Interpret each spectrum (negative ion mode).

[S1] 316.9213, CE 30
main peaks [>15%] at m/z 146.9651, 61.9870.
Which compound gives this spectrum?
Reads as salt cluster ion (N4O12Na3-). Estimated probability 0.90. Elutes at 768 s.

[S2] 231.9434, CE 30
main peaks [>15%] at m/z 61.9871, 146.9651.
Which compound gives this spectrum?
Likely inorganic or metal-containing ion. Estimated probability 0.80. Elutes at 768 s.

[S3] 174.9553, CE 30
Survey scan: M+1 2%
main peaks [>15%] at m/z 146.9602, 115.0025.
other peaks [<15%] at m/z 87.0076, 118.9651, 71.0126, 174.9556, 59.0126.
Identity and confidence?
Likely inorganic or metal-containing ion. Estimated probability 0.80. Elutes at 768 s.

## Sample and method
Source: Arabidopsis thaliana
Acquired on: Thermo Q Exactive HF hybrid Orbitrap
Material: plant tissue
Method: HILIC amide, negative mode
Data set: Arabidopsis Nit1 knockout metabolomics
